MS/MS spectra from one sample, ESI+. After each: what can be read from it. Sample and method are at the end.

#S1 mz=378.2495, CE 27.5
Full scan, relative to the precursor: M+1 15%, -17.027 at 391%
(185.081, 100) (C9H13O4+); (129.019, 84) (C5H5O4+); (96.963, 37); (245.139, 20) (C12H21O5+); (89.060, 16) (C4H9O2+)
(106.951, 12); (157.013, 11) (C6H5O5+); (378.245, 8) (C18H36NO7+ (precursor)); (228.801, 8); (73.066, 7) (C4H9O+)
(164.921, 6); (57.071, 6) (C4H9+); (244.989, 6); (133.086, 6) (C6H13O3+); (85.102, 5) (C6H13+)
(272.821, 5); (261.117, 5); (71.009, 5)
Identity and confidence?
Likely Tributyl citrate, CCCCOC(=O)CC(O)(CC(=O)OCCCC)C(=O)OCCCC (C18H32O7, [M+NH4]+). Class: Carboxylic acids and derivatives. Observed at 22.4 min.
Possible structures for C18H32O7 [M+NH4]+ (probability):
Tributyl citrate, CCCCOC(=O)CC(O)(CC(=O)OCCCC)C(=O)OCCCC (0.71)
tris(2-methylpropyl) 2-hydroxypropane-1,2,3-tricarboxylate, CC(C)COC(=O)CC(O)(CC(=O)OCC(C)C)C(=O)OCC(C)C (0.05)
dibutyl 2-(1-butylperoxyethenyl)-2-hydroxybutanedioate, C=C(OOCCCC)C(O)(CC(=O)OCCCC)C(=O)OCCCC (0.03)
something else (0.21)

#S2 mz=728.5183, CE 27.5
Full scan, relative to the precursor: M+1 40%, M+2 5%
(135.117, 100) (C10H15+); (89.060, 66) (C4H9O2+); (133.086, 64) (C6H13O3+); (107.086, 27) (C8H11+); (121.102, 26) (C9H13+)
(191.180, 21) (C14H23+); (177.113, 16) (C8H17O4+); (149.133, 15) (C11H17+); (83.086, 12) (C6H11+); (149.118, 11) (C7H17O3+)
(96.965, 10); (195.123, 9) (C8H19O5+); (109.102, 8) (C8H13+); (69.071, 8) (C5H9+); (93.071, 8) (C7H9+)
(57.071, 7) (C4H9+); (87.081, 6) (C5H11O+); (283.176, 6) (C12H27O7+)
Best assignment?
Tentative composition C36H74NO13+. The call may need more than this one scan. Observed at 4.5 min.
Possible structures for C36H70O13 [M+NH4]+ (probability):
CCCCCCCCCC(=O)OCCOCCOCCOCCOCCOCCOCCOCCOCCOCCOC(=O)CCCCC (0.12)
CCCCC(CC)C(=O)OCCOCCOCCOCCOCCOCCOCCOCCOCCOCCOC(=O)C(CC)CCCC (0.08)
CCCCCCCC(=O)OCCOCCOCCOCCOCCOCCOCCOCCOCCOCCOC(=O)C(CC)CCCC (0.04)
something else (0.76)

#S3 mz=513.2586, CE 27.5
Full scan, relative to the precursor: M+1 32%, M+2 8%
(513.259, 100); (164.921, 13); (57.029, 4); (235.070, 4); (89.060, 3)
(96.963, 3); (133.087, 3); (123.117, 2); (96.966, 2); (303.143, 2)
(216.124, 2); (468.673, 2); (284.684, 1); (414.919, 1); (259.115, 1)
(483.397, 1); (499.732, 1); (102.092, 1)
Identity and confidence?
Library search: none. No confident formula. Small ions: 133.087 C6H13O3+, 123.117 C9H15+, 102.092 C5H12NO+, 89.060 C4H9O2+. Often a marker: 133.087 (polyethylene glycol unit), 89.060 (polyethylene glycol unit); isomers are possible. Observed at 1.4 min.

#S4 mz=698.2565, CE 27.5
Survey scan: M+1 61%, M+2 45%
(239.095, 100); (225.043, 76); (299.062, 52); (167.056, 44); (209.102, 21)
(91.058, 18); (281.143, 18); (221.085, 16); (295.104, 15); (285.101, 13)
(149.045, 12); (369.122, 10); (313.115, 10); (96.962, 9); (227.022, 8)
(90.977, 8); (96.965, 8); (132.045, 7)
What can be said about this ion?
Likely siloxane background ion. Observed at 22.4 min.

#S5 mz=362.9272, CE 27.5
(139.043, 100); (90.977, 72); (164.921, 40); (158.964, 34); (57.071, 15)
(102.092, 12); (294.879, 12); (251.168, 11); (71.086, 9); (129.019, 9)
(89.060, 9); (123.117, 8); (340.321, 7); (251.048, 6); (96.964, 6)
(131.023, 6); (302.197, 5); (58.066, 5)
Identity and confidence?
Likely salt cluster ion: C5H5O10Na6+. The spectrum may be mixed. Observed at 4.9 min.

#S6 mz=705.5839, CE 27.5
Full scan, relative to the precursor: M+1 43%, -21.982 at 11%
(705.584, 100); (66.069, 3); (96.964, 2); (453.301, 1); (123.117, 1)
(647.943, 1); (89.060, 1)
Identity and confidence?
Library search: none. No confident formula. Small ions: 123.117 C9H15+, 89.060 C4H9O2+. Observed at 19.8 min.

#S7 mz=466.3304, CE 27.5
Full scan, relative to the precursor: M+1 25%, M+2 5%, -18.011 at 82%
(294.316, 100) (C20H40N+); (312.327, 31) (C20H42NO+); (89.060, 14); (448.319, 12) (C23H47NO5P+ (loss of H2O)); (133.086, 9)
(392.293, 8) (C20H43NO4P+ (loss of C3H6O2)); (466.328, 7) (C23H49NO6P+ (precursor)); (71.086, 6) (C5H11+); (96.965, 5); (164.921, 5)
(57.071, 5) (C4H9+); (83.086, 4); (155.011, 4); (195.146, 3); (69.071, 3)
(461.093, 3); (85.102, 3); (285.213, 3)
Identity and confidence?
Ion C23H49NO6P+, likely [M+H]+ of C23H48NO6P; structure open. Observed at 5.3 min.
Possible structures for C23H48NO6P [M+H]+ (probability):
CCCCCCCCC=CCCCCCCCCC(CN)OP(=O)(O)OCC(O)CO (0.04)
CCCCCCCCC=CCCCCCCCCNCCOP(=O)(O)OCC(O)CO (in silico) (0.04)
something else (0.92)

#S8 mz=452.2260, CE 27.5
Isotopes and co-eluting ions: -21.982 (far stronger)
(298.202, 100) (C16H28NO4+); (84.082, 38) (C5H10N+); (166.160, 37) (C11H20N+); (89.060, 13) (C4H9O2+); (163.133, 11) (C8H19O3+)
(96.964, 10); (123.117, 8) (C9H15+); (133.086, 7) (C6H13O3+); (155.070, 7) (C8H11O3+); (149.118, 6) (C7H17O3+)
(145.123, 6) (C8H17O2+); (242.139, 4); (159.065, 4); (218.212, 4); (102.092, 4)
(405.726, 3); (110.097, 3); (416.350, 3)
Best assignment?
Ion C21H35NNaO8+, likely [M+Na]+ of C21H35NO8; structure open. Observed at 0.9 min.
Possible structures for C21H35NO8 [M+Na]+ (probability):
COC(=O)CCC(=O)OCCN1C(C)(C)CC(OC(=O)CCC(=O)OC)CC1(C)C (0.52)
something else (0.48)

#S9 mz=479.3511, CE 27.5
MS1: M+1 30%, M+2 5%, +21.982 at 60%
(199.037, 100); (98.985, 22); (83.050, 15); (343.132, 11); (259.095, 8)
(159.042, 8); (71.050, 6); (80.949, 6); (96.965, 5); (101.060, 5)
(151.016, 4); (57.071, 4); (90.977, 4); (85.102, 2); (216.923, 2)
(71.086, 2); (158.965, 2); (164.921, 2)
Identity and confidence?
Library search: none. Candidate ion formulas, none certain: C25H52O6P+, score 0.44. Observed at 7.2 min.

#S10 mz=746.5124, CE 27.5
(184.074, 100); (120.967, 10); (164.009, 10) (C2H8NNaO4P+); (605.492, 7) (C39H66NaO3+); (703.469, 6) (C39H69NaO7P+ (loss of C2H5N))
(86.097, 5) (C5H12N+); (185.077, 4); (463.223, 4); (279.269, 3); (186.078, 3)
(81.071, 2); (95.086, 2); (145.998, 2); (125.000, 2); (67.055, 1)
(97.065, 1); (121.102, 1); (83.086, 1)
What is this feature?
Tentative composition C41H74NNaO7P+. The spectrum may be mixed. Observed at 10.7 min.

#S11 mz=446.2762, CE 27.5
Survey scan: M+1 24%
(129.055, 100) (C6H9O3+); (147.066, 75) (C6H11O4+); (211.133, 68) (C12H19O3+); (201.113, 64) (C10H17O4+); (229.144, 51) (C12H21O4+)
(83.086, 48) (C6H11+); (111.045, 41) (C6H7O2+); (165.091, 33) (C10H13O2+); (183.102, 28) (C10H15O3+); (171.102, 18) (C9H15O3+)
(101.060, 17) (C5H9O2+); (164.084, 15) (C10H12O2+•); (164.921, 15); (96.964, 15); (283.191, 14) (C16H27O4+)
(428.365, 14); (141.091, 14) (C8H13O2+); (271.191, 12) (C15H27O4+)
Best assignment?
Ion C22H40NO8+, likely [M+NH4]+ of C22H36O8; structure open. Observed at 6.6 min.
Possible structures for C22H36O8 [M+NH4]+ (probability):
O=C1CCCCC(=O)OCCCCOC(=O)CCCCC(=O)OCCCCCCO1 (in silico) (0.09)
CC1(C)COC(=O)CCCCC(=O)OCC(C)(C)COC(=O)CCCCC(=O)OC1 (0.04)
O=C1CCCCCCC(=O)OCCCCOC(=O)CCCCC(=O)OCCCCO1 (in silico) (0.03)
something else (0.84)

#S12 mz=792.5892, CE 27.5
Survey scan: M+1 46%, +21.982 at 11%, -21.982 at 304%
(184.074, 100) (C5H15NO4P+); (146.982, 16); (86.097, 14) (C5H12N+); (733.514, 6); (651.536, 6)
(97.102, 6) (C7H13+); (57.071, 6) (C4H9+); (71.086, 5) (C5H11+); (83.086, 5) (C6H11+); (95.086, 4) (C7H11+)
(609.522, 4) (C34H74O6P+); (69.071, 4); (587.541, 4); (81.071, 4); (85.102, 3)
(67.055, 3); (607.558, 3); (109.102, 2)
Best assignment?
Likely the lipid PC O-38:6 (C46H82NO7P, [M+H]+). Observed at 11.2 min.

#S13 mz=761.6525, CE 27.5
(184.074, 100) (C5H15NO4P+); (185.077, 9); (86.097, 5) (C5H12N+); (125.000, 2); (60.082, 1)
Identity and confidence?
Ion C43H90N2O6P+, likely [M+H]+ of C43H89N2O6P; structure open. The spectrum may be mixed. Observed at 13.6 min.

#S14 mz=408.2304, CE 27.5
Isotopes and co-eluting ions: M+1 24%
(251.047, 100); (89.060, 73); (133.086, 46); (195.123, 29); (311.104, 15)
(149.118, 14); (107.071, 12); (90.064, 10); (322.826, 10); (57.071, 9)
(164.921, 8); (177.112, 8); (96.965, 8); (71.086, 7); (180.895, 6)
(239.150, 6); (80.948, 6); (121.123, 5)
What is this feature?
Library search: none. No confident formula. Small ions: 149.118 C7H17O3+, 133.086 C6H13O3+, 107.071 C4H11O3+, 89.060 C4H9O2+. Often a marker: 133.086 (polyethylene glycol unit), 89.060 (polyethylene glycol unit); isomers are possible. Observed at 3.0 min.

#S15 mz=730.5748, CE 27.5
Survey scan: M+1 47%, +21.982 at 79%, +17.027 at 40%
(184.074, 100) (C5H15NO4P+); (86.097, 5) (C5H12N+); (589.520, 2); (125.000, 2)
Which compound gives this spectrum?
Tentative composition C41H81NO7P+. Observed at 11.1 min.

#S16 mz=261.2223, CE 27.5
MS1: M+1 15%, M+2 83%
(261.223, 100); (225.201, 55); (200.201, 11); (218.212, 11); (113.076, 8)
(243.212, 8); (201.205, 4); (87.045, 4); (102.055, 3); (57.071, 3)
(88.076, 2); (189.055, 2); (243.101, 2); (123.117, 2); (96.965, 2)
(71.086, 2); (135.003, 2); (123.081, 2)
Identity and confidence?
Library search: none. No confident formula. Mass differences fit H2O to 243.212, 2 H2O to 225.201. Observed at 0.9 min.

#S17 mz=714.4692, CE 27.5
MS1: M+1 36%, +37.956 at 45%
(307.129, 100) (C15H19N2O5+); (159.077, 63) (C6H11N2O3+); (473.193, 43) (C24H29N2O8+); (325.140, 14) (C15H21N2O6+); (455.182, 13)
(219.175, 12) (C15H23O+); (363.192, 10) (C19H27N2O5+); (529.252, 8); (381.198, 7) (C26H25N2O+); (380.195, 6)
(220.178, 6); (141.066, 6) (C6H9N2O2+); (176.120, 5); (259.170, 5) (C17H23O2+); (232.183, 5)
(203.107, 4) (C13H15O2+); (418.247, 4); (362.184, 4)
Which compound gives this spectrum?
Likely Antioxidant 697, CC(C)(C)c1cc(CCC(=O)OCCNC(=O)C(=O)NCCOC(=O)CCc2cc(C(C)(C)C)c(O)c(C(C)(C)C)c2)cc(C(C)(C)C)c1O (C40H60N2O8, [M+NH4]+). Class: Carboxylic acids and derivatives. Observed at 6.1 min.
Possible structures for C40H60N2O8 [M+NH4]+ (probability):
Antioxidant 697, CC(C)(C)c1cc(CCC(=O)OCCNC(=O)C(=O)NCCOC(=O)CCc2cc(C(C)(C)C)c(O)c(C(C)(C)C)c2)cc(C(C)(C)C)c1O (0.82)
something else (0.18)

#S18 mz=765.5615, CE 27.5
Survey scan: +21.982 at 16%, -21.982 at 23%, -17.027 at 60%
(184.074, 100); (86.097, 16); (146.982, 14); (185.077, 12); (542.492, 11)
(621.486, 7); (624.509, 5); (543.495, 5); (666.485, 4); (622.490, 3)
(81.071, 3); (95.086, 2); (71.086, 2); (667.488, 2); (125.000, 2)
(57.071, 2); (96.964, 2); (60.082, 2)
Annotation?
Tentatively the lipid PC O-36:6 (C44H78NO7P, [M+H]+). The selected precursor is its M+1 isotope peak. Observed at 9.7 min.

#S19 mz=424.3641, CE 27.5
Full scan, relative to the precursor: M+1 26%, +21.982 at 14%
(89.060, 100); (133.086, 100); (239.149, 36) (C10H23O6+); (90.977, 22); (135.003, 17)
(177.113, 15); (96.963, 13); (85.102, 12) (C6H13+); (71.086, 12) (C5H11+); (57.071, 11) (C4H9+)
(149.117, 10) (C7H17O3+); (82.946, 10); (151.097, 9) (C6H15O4+); (220.935, 9); (107.071, 7) (C4H11O3+)
(195.123, 6) (C8H19O5+); (357.147, 6); (170.962, 5)
What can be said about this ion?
Likely Laureth-5, CCCCCCCCCCCCOCCOCCOCCOCCOCCO or a close isomer (C22H46O6, [M+NH4]+). Observed at 23.6 min.
Possible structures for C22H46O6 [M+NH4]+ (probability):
Laureth-5, CCCCCCCCCCCCOCCOCCOCCOCCOCCO (0.29)
CCCCCCCCCCC(C)OCCOCCOCCOCCOCCO (0.11)
something else (0.60)

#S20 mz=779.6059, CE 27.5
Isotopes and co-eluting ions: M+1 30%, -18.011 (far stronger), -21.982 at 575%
(596.539, 100) (C38H71NNaO2+); (146.982, 32) (C2H5NaO4P+); (86.097, 29) (C5H12N+); (720.534, 22) (C40H76NNaO6P+ (loss of C3H9N)); (556.547, 3)
(71.074, 2); (207.040, 2); (81.071, 2); (95.086, 2); (779.610, 2) (C43H85N2NaO6P+ (precursor))
(184.074, 2); (67.055, 1); (574.561, 1); (69.071, 1); (293.285, 1)
What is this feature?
Ion C43H85N2NaO6P+, likely [M+Na]+ of C43H85N2O6P; structure open. Class: Sphingolipids. Observed at 11.5 min.

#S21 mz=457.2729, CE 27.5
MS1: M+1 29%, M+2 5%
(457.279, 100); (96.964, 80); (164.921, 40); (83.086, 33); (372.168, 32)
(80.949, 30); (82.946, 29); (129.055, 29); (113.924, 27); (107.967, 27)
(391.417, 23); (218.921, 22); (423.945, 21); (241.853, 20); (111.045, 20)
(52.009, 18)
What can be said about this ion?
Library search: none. No confident formula. Small ions: 129.055 C6H9O3+, 111.045 C6H7O2+, 83.086 C6H11+. Observed at 6.8 min.

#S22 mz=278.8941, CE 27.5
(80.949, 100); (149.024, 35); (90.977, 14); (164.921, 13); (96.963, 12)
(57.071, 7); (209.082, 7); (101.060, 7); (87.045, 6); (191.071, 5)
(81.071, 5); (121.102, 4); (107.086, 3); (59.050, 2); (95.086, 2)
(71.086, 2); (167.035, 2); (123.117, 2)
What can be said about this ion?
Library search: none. No confident formula. The spectrum may be mixed. Observed at 0.7 min.

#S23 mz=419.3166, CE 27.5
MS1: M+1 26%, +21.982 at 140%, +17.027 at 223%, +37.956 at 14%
(71.086, 100) (C5H11+); (149.024, 56) (C8H5O3+); (85.102, 52) (C6H13+); (202.116, 50); (107.050, 49) (C7H7O+)
(57.071, 49) (C4H9+); (201.113, 38) (C10H17O4+); (129.055, 25) (C6H9O3+); (147.065, 18) (C6H11O4+); (96.963, 18)
(209.082, 12) (C11H13O4+); (402.222, 12); (80.949, 11); (130.058, 10); (164.921, 10)
(183.102, 9) (C10H15O3+); (184.105, 7); (111.045, 7) (C6H7O2+)
What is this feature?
Ion C26H43O4+, likely [M+H]+ of C26H42O4; structure open. Class: Benzene and substituted derivatives. Observed at 17.6 min.
Possible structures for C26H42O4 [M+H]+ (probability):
Maxacalcitol, C=C1C(=CC=C2CCCC3(C)C2CCC3C(C)OCCC(C)(C)O)CC(O)CC1O (0.26)
Diisononyl phthalate, CC(C)CCCCCCOC(=O)c1ccccc1C(=O)OCCCCCCC(C)C (0.10)
bis(4,5-dimethylheptyl) benzene-1,2-dicarboxylate, CCC(C)C(C)CCCOC(=O)c1ccccc1C(=O)OCCCC(C)C(C)CC (0.07)
Octyl decyl phthalate, CCCCCCCCCCOC(=O)c1ccccc1C(=O)OCCCCCCCC (0.06)
bis(4,5,5-trimethylhexyl) benzene-1,2-dicarboxylate, CC(CCCOC(=O)c1ccccc1C(=O)OCCCC(C)C(C)(C)C)C(C)(C)C (0.04)
something else (0.47)

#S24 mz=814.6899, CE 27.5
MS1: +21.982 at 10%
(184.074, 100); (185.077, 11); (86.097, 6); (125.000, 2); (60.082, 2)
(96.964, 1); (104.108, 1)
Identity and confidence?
[M+H]+ of SM 42:2;O2, C47H93N2O6P. The selected precursor is its M+1 isotope peak. Observed at 15.8 min.

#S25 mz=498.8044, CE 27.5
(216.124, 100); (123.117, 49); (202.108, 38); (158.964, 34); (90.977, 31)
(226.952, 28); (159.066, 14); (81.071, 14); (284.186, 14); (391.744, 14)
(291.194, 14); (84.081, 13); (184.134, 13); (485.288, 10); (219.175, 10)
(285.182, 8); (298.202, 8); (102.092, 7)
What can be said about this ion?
Likely multiply charged ion. Another ion of the same compound would help confirm this. Observed at 0.9 min.

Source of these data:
Source: Homo sapiens
Instrument: Thermo Q Exactive Orbitrap
Preparation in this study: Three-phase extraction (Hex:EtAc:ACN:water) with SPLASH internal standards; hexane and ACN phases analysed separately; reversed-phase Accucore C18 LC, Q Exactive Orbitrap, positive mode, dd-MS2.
Clinical group: healthy
Material: adipose tissue
Extract: acetonitrile phase (polar lipids)
Sample: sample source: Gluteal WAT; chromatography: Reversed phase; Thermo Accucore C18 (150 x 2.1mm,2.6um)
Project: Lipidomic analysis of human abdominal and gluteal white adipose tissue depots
